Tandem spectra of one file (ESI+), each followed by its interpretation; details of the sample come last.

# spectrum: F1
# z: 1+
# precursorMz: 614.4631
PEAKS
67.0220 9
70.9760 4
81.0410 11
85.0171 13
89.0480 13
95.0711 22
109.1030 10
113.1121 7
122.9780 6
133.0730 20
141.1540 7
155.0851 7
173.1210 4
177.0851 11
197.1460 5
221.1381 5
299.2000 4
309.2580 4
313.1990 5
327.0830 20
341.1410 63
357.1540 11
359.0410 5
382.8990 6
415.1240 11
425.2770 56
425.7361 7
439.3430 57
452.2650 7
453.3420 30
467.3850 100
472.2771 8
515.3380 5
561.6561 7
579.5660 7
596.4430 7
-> Ion formula probably C34H64NO8+. Retention time: 18.6 min.

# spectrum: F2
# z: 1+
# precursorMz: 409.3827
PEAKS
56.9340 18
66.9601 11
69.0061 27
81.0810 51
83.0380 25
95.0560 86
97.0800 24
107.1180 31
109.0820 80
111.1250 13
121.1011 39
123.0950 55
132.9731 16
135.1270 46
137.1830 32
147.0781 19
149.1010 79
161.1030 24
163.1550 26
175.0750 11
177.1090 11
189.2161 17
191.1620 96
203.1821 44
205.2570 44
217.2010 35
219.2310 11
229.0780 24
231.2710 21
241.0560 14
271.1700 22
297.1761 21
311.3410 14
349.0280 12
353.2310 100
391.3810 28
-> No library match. No confident formula. Retention time: 18.6 min.

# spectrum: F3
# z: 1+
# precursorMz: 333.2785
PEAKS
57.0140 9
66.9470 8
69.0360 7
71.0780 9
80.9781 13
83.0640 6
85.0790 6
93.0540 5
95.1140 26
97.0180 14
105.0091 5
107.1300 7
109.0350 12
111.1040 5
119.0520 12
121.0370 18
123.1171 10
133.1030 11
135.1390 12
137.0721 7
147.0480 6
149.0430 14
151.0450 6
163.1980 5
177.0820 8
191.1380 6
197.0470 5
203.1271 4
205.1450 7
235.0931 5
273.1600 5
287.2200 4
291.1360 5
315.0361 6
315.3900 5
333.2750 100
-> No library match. No confident formula. Retention time: 18.7 min.

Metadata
Sample origin: Homo sapiens
Acquired on: Orbitrap Eclipse
Study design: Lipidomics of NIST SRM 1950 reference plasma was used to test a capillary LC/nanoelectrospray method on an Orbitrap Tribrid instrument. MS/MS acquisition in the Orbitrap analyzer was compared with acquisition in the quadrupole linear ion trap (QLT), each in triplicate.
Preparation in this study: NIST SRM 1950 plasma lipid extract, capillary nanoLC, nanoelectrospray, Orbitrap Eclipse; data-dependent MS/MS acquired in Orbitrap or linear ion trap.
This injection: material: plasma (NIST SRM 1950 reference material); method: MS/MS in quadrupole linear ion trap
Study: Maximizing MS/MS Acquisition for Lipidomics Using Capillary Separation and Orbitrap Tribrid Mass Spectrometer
Tags: lipidomics, nanoLC, tribrid instrument
Repository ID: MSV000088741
